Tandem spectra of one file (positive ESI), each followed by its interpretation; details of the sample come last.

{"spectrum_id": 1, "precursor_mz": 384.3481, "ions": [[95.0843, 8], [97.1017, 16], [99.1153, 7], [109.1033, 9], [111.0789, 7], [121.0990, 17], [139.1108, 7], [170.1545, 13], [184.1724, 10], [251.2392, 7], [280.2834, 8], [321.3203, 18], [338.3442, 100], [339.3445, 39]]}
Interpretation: Ion formula probably C23H46NO3+. Elutes at 460 s.

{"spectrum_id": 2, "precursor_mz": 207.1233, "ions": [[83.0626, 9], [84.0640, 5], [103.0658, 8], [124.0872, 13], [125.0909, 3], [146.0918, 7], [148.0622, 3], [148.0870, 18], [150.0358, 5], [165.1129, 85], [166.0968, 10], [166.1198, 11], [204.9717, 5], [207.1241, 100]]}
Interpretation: Ion C10H15N4O+, likely [M+H]+ of C10H14N4O; structure open. (p = 0.79). Elutes at 461 s.
Fragment ions: 207.1241: C10H15N4O+ precursor; 166.0968: C8H12N3O+ (loss of C2H3N); 165.1129: C8H13N4+ (loss of C2H2O); 148.0870: C8H10N3+ (loss of C2H5NO); 124.0872: C6H10N3+ (loss of C4H5NO)

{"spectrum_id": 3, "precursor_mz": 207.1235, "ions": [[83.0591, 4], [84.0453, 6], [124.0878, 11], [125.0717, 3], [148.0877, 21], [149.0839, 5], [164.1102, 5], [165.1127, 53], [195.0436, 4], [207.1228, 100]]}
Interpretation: Ion C10H15N4O+, likely [M+H]+ of C10H14N4O; structure open. (p = 0.78). Elutes at 463 s.
Fragment ions: 207.1228: C10H15N4O+ precursor; 165.1127: C8H13N4+ (loss of C2H2O); 125.0717: C6H9N2O+ (loss of C4H6N2)

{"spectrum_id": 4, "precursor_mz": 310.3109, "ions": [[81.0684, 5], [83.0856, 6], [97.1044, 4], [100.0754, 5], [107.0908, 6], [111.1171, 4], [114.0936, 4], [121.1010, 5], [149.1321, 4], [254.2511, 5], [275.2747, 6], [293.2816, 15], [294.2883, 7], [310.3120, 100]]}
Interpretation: The ion is C20H40NO+. Elutes at 465 s.

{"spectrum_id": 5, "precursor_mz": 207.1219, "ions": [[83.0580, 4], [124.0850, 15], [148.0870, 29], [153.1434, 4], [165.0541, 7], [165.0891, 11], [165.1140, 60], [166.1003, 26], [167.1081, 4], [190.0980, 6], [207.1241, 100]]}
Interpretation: Ion C10H15N4O+, likely [M+H]+ of C10H14N4O; structure open. (p = 0.80). Elutes at 465 s.
Fragment ions: 207.1241: C10H15N4O+ precursor; 190.0980: C10H12N3O+ (loss of NH3); 165.1140: C8H13N4+ (loss of C2H2O); 165.0891: C8H11N3O+•; 148.0870: C8H10N3+ (loss of C2H5NO)

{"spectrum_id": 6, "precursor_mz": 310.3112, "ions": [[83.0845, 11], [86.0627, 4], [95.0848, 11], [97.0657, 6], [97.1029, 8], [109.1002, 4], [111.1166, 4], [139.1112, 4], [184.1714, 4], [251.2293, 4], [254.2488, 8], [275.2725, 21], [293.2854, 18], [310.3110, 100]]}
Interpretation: Likely the lipid FA 20:1 amide (C20H39NO, [M+H]+). Elutes at 466 s.

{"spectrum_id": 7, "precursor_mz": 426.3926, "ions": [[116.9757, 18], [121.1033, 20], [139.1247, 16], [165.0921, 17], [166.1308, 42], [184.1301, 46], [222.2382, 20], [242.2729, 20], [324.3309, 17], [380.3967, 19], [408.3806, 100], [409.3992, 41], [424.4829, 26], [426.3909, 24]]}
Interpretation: Ion formula probably C26H52NO3+. A better scan would help confirm this. Elutes at 467 s.

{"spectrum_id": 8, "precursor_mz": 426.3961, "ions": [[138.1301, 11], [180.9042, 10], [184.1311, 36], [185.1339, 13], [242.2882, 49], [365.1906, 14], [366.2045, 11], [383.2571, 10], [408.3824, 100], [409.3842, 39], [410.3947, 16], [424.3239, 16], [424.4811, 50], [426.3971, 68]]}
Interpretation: Ion formula probably C26H52NO3+. A better scan would help confirm this. Elutes at 468 s.

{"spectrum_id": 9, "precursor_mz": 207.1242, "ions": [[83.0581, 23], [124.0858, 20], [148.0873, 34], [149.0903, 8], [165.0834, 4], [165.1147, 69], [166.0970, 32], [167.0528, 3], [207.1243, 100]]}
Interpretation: The ion is C10H15N4O+. Elutes at 477 s.

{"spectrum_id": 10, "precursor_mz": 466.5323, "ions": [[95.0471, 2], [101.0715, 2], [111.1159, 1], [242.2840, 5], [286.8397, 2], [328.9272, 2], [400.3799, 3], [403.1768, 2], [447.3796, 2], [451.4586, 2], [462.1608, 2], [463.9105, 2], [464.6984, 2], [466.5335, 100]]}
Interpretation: Low-mass fragments fit 111.1159 C8H15+, 101.0715 C4H9N2O+. Elutes at 486 s.

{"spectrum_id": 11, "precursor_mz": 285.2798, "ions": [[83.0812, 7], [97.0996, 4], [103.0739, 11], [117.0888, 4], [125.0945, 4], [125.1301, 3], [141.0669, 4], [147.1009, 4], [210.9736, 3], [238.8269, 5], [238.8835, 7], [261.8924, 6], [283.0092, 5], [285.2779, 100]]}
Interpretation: Ion formula probably C18H37O2+. A better scan would help confirm this. Elutes at 489 s.

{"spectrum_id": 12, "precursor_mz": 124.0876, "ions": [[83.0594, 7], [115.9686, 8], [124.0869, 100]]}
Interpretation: Ion formula probably C6H10N3+. Elutes at 497 s.

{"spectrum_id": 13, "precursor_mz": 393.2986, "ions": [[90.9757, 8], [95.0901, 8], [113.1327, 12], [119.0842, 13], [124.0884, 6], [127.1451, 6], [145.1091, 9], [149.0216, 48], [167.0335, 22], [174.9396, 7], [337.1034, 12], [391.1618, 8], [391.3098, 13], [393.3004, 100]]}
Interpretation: Low-mass fragments fit 113.1327 C8H17+. Elutes at 499 s.

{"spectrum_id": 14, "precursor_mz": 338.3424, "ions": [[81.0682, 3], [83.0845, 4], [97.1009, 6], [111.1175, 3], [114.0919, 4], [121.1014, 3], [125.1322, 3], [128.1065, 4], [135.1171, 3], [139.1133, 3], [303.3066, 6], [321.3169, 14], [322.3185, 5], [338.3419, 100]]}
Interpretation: The ion is C22H44NO+. Class: Fatty Acyls. (p = 1.00). Elutes at 499 s.
Fragment ions: 338.3419: C22H44NO+ precursor; 135.1171: C10H15+; 128.1065: C7H14NO+; 125.1322: C9H17+; 121.1014: C9H13+; 114.0919: C6H12NO+; 111.1175: C8H15+; 97.1009: C7H13+; 83.0845: C6H11+

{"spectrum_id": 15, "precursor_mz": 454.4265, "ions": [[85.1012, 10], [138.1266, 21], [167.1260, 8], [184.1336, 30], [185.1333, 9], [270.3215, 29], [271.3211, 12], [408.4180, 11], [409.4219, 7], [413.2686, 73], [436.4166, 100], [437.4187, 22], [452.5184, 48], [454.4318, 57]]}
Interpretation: Mass differences fit H2O to 436.4166. Low-mass fragments fit 138.1266 C9H16N+, 85.1012 C6H13+. Elutes at 500 s.

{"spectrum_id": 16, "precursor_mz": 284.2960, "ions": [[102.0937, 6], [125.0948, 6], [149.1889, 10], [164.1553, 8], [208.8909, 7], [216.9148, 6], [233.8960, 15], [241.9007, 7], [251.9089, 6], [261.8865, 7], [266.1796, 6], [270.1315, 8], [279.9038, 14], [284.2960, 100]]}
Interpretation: Ion formula probably C18H38NO+. A better scan would help confirm this. Elutes at 502 s.

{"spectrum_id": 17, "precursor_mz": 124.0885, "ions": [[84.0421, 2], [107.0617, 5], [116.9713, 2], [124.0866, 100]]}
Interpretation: Ion formula probably C6H10N3+. Elutes at 502 s.

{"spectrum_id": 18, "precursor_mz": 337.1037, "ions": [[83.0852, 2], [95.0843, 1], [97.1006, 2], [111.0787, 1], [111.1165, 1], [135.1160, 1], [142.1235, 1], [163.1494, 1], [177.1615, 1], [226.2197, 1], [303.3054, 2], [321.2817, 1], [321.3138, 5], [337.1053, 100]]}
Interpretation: Ion formula probably C18H18NaO5+. The call may need more than this one scan. Elutes at 506 s.

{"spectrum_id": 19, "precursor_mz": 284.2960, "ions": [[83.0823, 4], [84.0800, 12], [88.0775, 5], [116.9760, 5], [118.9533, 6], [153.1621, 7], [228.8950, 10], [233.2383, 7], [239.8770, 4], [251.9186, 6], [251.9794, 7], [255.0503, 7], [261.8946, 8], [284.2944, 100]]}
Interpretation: Ion formula probably C18H38NO+. A better scan would help confirm this. Elutes at 506 s.

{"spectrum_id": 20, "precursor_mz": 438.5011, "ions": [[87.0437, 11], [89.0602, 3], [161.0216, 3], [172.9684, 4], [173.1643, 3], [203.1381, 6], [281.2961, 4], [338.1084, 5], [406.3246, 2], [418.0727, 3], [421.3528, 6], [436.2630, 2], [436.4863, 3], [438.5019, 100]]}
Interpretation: Low-mass fragments fit 89.0602 C4H9O2+, 87.0437 C4H7O2+. Elutes at 509 s.

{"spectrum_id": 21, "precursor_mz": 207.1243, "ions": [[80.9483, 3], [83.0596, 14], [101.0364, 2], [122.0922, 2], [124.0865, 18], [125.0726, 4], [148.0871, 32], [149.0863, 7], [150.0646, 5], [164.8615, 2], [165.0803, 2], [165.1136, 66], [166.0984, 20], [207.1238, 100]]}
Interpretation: Ion formula probably C10H15N4O+. A better scan would help confirm this. (p = 0.88). Elutes at 511 s.
Fragment ions: 207.1238: C10H15N4O+ precursor; 165.1136: C8H13N4+ (loss of C2H2O); 148.0871: C8H10N3+ (loss of C2H5NO); 124.0865: C6H10N3+ (loss of C4H5NO); 83.0596: C4H7N2+

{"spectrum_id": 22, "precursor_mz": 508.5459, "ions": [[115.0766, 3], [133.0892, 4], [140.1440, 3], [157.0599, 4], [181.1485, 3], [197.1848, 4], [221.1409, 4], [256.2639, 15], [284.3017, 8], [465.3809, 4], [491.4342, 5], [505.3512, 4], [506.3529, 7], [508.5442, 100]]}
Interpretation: Low-mass fragments fit 157.0599 C6H9N2O3+, 140.1440 C9H18N+. Elutes at 512 s.

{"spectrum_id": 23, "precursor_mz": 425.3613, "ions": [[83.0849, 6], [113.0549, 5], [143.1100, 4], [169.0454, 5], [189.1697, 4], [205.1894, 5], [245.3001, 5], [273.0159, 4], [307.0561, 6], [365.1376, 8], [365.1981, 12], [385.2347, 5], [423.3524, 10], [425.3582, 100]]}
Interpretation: Low-mass fragments fit 83.0849 C6H11+. Elutes at 514 s.

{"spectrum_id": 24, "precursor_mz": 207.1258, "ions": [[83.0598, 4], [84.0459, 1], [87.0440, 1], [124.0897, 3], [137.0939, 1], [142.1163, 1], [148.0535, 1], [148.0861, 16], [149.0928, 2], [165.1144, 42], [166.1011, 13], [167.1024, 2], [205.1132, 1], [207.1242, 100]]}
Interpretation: Mass differences fit C2H2O to 165.1144. Elutes at 515 s.

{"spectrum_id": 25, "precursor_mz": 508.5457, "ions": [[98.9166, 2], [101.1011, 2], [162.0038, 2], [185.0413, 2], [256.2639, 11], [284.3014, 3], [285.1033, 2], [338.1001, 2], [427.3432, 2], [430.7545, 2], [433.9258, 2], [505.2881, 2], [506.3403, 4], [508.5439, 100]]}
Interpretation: Ion formula probably C34H70NO+. Elutes at 519 s.

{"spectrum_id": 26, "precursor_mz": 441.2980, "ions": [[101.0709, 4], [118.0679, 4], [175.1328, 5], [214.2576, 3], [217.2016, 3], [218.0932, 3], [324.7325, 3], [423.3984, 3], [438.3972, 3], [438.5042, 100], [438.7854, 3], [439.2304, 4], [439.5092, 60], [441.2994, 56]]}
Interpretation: The ion is C26H42NaO4+. This ion alone may not settle the call. Much of the strong signal is not assigned to this ion. Elutes at 520 s.

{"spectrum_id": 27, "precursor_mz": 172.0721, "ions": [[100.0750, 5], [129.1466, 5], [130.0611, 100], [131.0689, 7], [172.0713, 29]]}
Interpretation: Ion C6H10N3O3+, likely [M+H]+ of C6H9N3O3; structure open. (p = 0.86). Elutes at 521 s.
Fragment ions: 172.0713: C6H10N3O3+ precursor; 130.0611: C4H8N3O2+ (loss of C2H2O); 100.0750: C5H10NO+ (loss of CN2O2)

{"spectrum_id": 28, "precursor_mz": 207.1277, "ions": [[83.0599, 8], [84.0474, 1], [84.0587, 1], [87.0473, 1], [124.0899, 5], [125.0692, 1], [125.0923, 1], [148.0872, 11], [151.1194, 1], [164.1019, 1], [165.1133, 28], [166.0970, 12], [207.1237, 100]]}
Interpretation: Unassigned. Elutes at 522 s.

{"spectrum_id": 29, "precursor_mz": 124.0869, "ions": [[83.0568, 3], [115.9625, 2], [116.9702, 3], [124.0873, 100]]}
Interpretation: Ion formula probably C6H10N3+. A better scan would help confirm this. Elutes at 529 s.

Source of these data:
Mass spectrometer: maXis
Run type: blank
Data set: Danone fermentation study
MassIVE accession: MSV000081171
